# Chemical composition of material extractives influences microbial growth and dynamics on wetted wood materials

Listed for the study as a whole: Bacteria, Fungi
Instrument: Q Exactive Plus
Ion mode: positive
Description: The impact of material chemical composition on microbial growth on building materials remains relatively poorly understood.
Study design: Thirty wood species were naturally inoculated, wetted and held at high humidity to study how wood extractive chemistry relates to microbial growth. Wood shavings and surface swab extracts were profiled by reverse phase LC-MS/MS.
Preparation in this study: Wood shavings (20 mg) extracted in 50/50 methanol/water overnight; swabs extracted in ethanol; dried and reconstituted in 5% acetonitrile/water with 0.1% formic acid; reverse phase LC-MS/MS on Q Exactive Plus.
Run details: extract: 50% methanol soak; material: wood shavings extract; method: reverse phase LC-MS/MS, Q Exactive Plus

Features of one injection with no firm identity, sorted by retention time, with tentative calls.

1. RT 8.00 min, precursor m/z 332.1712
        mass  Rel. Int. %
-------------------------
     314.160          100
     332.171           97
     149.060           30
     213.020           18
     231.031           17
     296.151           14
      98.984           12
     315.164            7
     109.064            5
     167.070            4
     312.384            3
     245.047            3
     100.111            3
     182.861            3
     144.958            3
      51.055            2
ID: Formula candidates: C15H26NO7+ (score 0.43, explains 45%). Losses from the precursor: H2O to 314.160, 2 H2O to 296.151.

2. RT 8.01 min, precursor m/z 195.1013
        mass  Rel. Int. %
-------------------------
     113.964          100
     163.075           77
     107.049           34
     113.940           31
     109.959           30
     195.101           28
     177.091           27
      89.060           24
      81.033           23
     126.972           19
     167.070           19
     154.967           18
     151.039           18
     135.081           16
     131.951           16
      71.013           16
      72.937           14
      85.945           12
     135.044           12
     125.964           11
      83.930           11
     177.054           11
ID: C11H15O3+; most likely C11H14O3 as [M+H]+. No structure assigned.

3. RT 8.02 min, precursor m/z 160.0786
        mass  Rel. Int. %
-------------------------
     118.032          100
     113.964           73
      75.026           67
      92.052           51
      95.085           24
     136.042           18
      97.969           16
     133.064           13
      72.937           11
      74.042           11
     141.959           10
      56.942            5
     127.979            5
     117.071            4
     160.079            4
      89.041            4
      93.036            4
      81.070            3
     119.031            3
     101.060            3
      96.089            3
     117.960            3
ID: Losses from the precursor: C3H6 to 118.032. Small ions: 95.085 C7H11+.

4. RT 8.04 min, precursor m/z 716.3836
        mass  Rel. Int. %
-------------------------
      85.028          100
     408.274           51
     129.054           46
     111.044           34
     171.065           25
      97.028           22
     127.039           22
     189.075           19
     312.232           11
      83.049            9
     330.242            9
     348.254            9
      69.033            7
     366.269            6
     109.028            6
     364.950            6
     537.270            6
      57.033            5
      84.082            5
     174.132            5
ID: Best ion formula, uncertain: C35H58NO14+. (p = 0.58).
Peak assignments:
- 537.270 C28H41O10+ (C7H17NO4 lost)
- 408.274 C23H38NO5+
- 348.254 C21H34NO3+
- 330.242 C21H32NO2+
- 312.232 C21H30NO+
- 189.075 C8H13O5+
- 171.065 C8H11O4+
- 129.054 C6H9O3+
- 127.039 C6H7O3+
- 111.044 C6H7O2+
- 109.028 C6H5O2+
- 97.028 C5H5O2+
- 85.028 C4H5O2+
- 83.049 C5H7O+
- 69.033 C4H5O+
- 57.033 C3H5O+

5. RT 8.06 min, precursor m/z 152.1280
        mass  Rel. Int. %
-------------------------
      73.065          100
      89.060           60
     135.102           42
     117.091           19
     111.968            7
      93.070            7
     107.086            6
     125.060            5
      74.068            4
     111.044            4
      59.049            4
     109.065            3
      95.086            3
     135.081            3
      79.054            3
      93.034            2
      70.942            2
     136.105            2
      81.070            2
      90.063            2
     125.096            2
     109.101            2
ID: Tentatively 2-(2-Ethoxyethoxy)ethanol, CCOCCOCCO or a related isomer (C6H14O3, [M+NH4]+). Likely class: Organooxygen compounds. (p = 0.51).
Chance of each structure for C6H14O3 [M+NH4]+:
- 2-(2-Ethoxyethoxy)ethanol, CCOCCOCCO 39%
- none of these 61%
Peak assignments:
- 135.102 C6H15O3+ (NH3 lost)
- 117.091 C6H13O2+ (H2O + NH3 lost)
- 89.060 C4H9O2+ (C2H9NO lost)
- 73.065 C4H9O+ (C2H9NO2 lost)

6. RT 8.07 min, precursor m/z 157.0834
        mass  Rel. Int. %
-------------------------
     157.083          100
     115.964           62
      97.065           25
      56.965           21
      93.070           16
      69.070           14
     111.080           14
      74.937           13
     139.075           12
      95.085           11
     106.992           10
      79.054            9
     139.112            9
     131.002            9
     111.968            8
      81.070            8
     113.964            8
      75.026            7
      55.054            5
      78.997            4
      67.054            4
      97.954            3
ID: Composition C6H14NaO3+; not identified further. This ion alone may not settle the call.

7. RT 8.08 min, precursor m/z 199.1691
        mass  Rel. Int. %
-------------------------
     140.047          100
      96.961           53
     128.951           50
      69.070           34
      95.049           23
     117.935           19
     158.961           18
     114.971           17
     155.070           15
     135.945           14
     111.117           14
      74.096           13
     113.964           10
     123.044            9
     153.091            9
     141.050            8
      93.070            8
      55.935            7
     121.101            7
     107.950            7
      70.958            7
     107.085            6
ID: C12H23O2+; most likely C12H22O2 as [M+H]+. No structure assigned. Some main peaks are unassigned, so the spectrum may be mixed.

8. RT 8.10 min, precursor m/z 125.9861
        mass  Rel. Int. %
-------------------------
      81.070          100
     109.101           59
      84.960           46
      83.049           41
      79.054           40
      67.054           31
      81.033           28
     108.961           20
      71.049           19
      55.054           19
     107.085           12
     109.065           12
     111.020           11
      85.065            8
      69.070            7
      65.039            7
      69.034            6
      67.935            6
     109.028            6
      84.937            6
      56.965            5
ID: No confident match or formula.

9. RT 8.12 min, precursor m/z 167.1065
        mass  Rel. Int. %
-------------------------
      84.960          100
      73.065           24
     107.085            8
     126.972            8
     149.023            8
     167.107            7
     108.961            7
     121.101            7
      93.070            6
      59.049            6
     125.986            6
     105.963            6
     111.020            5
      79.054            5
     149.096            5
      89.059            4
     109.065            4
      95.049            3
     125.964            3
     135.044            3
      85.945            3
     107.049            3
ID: C10H15O2+; most likely C10H14O2 as [M+H]+. No structure assigned. Some main peaks are unassigned, so the spectrum may be mixed.

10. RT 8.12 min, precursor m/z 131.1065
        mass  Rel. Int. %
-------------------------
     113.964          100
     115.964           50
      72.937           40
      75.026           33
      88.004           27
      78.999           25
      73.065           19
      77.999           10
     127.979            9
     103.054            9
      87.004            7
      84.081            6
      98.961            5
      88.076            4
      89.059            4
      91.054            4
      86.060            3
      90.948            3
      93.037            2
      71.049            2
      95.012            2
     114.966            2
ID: C7H15O2+; most likely C7H14O2 as [M+H]+. No structure assigned. Some main peaks are unassigned, so the spectrum may be mixed.

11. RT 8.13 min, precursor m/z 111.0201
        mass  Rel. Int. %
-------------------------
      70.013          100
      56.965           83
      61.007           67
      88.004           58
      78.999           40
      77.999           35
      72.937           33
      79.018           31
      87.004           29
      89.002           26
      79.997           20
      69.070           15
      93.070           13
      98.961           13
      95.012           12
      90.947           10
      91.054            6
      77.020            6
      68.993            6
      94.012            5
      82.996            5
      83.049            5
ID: No annotation.

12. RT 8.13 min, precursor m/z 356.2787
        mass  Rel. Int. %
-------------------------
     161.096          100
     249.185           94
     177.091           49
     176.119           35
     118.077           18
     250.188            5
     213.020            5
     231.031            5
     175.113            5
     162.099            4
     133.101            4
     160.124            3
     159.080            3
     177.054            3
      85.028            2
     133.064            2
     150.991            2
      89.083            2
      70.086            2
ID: Tentatively 1,4-bis(2-tert-butylperoxypropan-2-yl)benzene, CC(C)(C)OOC(C)(C)c1ccc(C(C)(C)OOC(C)(C)C)cc1 or a related isomer (C20H34O4, [M+NH4]+). (p = 0.51).
Chance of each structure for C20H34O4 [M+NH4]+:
- 1,4-bis(2-tert-butylperoxypropan-2-yl)benzene, CC(C)(C)OOC(C)(C)c1ccc(C(C)(C)OOC(C)(C)C)cc1 48%
- none of these 52%
Peak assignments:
- 177.091 C11H13O2+ (C9H25NO2 lost)
- 176.119 C12H16O+•
- 161.096 C11H13O+ (C9H25NO3 lost)
- 118.077 C9H10+•

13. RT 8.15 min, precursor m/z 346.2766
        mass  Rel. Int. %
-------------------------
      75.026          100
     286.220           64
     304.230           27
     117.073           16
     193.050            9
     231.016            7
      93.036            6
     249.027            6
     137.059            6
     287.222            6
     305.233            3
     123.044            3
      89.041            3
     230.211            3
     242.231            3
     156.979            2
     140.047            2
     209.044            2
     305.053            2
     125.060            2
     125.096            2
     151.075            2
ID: Formula candidates: C19H40NO2S+ (score 0.27, explains 66%). Losses from the precursor: C3H6 to 304.230.

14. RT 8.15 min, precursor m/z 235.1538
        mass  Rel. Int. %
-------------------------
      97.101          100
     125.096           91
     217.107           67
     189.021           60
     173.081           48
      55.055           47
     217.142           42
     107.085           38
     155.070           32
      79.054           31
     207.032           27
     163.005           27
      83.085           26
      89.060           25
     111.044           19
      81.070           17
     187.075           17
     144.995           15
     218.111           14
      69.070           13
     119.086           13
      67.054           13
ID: Losses from the precursor: H2O to 217.142. Small ions: 97.101 C7H13+, 89.060 C4H9O2+, 83.085 C6H11+, 69.070 C5H9+, 55.055 C4H7+. Commonly read as 89.060 (polyethylene glycol unit), though other structures fit.

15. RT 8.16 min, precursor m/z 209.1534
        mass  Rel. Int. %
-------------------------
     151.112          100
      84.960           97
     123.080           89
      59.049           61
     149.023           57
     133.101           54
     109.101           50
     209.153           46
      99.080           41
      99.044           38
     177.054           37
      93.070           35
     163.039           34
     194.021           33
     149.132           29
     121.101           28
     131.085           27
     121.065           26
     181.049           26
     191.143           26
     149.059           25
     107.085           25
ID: C13H21O2+; most likely C13H20O2 as [M+H]+. No structure assigned. (p = 0.75).
Chance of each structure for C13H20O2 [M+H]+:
- CC(=O)C=CC12OC1(C)CCCC2(C)C 10%
- CC(=O)C=CC1C(C)=CC(O)CC1(C)C 6%
- none of these 84%
Peak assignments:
- 209.153 C13H21O2+ precursor
- 191.143 C13H19O+ (H2O lost)
- 151.112 C10H15O+ (C3H6O lost)
- 149.132 C11H17+ (C2H4O2 lost)
- 133.101 C10H13+ (C3H8O2 lost)
- 131.085 C10H11+ (C3H10O2 lost)
- 123.080 C8H11O+ (C5H10O lost)
- 121.101 C9H13+ (C4H8O2 lost)
- 121.065 C8H9O+ (C5H12O lost)
- 109.101 C8H13+ (C5H8O2 lost)
- 107.085 C8H11+ (C5H10O2 lost)
- 99.080 C6H11O+ (C7H10O lost)
- 99.044 C5H7O2+ (C8H14 lost)
- 93.070 C7H9+ (C6H12O2 lost)
- 59.049 C3H7O+ (C10H14O lost)

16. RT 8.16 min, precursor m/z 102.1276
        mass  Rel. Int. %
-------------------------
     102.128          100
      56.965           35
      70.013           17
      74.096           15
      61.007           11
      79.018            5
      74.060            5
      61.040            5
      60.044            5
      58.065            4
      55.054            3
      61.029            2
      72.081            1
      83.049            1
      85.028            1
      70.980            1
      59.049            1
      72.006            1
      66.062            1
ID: C6H16N+; most likely C6H15N as [M+H]+. No structure assigned.

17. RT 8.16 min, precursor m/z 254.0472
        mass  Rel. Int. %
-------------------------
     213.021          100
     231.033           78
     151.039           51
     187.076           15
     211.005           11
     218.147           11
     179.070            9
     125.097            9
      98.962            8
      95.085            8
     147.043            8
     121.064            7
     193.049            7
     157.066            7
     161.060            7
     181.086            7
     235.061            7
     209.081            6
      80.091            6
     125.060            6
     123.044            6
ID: Small ions: 125.060 C7H9O2+, 123.044 C7H7O2+, 95.085 C7H11+.

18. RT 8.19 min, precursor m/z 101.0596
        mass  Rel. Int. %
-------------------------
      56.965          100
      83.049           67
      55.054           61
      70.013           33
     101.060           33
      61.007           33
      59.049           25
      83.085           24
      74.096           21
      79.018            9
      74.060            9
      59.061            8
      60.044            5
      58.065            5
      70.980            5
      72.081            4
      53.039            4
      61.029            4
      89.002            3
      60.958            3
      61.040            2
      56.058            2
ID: Composition C5H9O2+; not identified further. May be an in-source fragment.

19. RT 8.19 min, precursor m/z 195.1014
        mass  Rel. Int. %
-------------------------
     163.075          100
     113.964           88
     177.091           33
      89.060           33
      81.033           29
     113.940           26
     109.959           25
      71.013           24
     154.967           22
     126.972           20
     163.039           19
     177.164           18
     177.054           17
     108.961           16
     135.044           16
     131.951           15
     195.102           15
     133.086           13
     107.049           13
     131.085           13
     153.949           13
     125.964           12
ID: C11H15O3+; most likely C11H14O3 as [M+H]+. No structure assigned.

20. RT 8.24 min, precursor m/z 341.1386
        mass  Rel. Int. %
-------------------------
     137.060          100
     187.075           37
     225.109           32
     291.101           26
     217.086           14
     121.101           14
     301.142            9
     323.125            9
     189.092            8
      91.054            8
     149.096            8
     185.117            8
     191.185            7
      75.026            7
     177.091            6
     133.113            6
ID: Tentatively pinoresinol, COc1cc(C2OCC3C(c4ccc(O)c(OC)c4)OCC23)ccc1O or a related isomer (C20H22O6, [M+H-H2O]+). (p = 0.52).
Chance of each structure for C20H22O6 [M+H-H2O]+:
- pinoresinol, COc1cc(C2OCC3C(c4ccc(O)c(OC)c4)OCC23)ccc1O 37%
- COc1cc(C2c3cc(O)c(OC)cc3CC3C(O)OCC23)ccc1O 6%
- none of these 57%
Peak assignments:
- 291.101 C19H15O3+ (CH6O2 lost)
- 217.086 C13H13O3+ (C7H8O2 lost)
- 189.092 C12H13O2+ (C8H8O3 lost)
- 187.075 C12H11O2+ (C8H10O3 lost)
- 177.091 C11H13O2+ (C9H8O3 lost)
- 149.096 C10H13O+ (C10H8O4 lost)
- 137.060 C8H9O2+
- 121.101 C9H13+
- 91.054 C7H7+

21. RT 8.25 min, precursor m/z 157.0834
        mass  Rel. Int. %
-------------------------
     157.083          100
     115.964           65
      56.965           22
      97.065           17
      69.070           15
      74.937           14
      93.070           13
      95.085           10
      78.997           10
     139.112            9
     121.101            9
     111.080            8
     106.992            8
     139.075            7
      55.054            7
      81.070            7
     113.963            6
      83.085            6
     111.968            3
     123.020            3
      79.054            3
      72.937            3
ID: Best ion formula, uncertain: C6H14NaO3+. This spectrum alone may not be enough to confirm it.

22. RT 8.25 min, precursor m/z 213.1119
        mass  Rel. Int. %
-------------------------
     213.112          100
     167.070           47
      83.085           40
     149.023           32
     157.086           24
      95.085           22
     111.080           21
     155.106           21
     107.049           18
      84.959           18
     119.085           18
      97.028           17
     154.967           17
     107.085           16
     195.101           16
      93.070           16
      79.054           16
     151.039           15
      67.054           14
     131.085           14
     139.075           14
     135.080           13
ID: C11H17O4+; most likely C11H16O4 as [M+H]+. No structure assigned. (p = 0.84).
Chance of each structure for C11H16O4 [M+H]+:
- 8-oxo-8-prop-2-ynoxyoctanoic acid, C#CCOC(=O)CCCCCCC(=O)O 31%
- none of these 69%
Peak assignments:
- 213.112 C11H17O4+ precursor
- 195.101 C11H15O3+ (H2O lost)
- 167.070 C9H11O3+ (C2H6O lost)
- 157.086 C8H13O3+ (C3H4O lost)
- 155.106 C9H15O2+ (C2H2O2 lost)
- 151.039 C8H7O3+ (C3H10O lost)
- 139.075 C8H11O2+ (C3H6O2 lost)
- 135.080 C9H11O+ (C2H6O3 lost)
- 131.085 C10H11+ (CH6O4 lost)
- 119.085 C9H11+ (C2H6O4 lost)
- 111.080 C7H11O+ (C4H6O3 lost)
- 107.085 C8H11+ (C3H6O4 lost)
- 107.049 C7H7O+ (C4H10O3 lost)
- 97.028 C5H5O2+ (C6H12O2 lost)
- 95.085 C7H11+ (C4H6O4 lost)
- 93.070 C7H9+ (C4H8O4 lost)
- 83.085 C6H11+ (C5H6O4 lost)
- 79.054 C6H7+ (C5H10O4 lost)
- 67.054 C5H7+ (C6H10O4 lost)
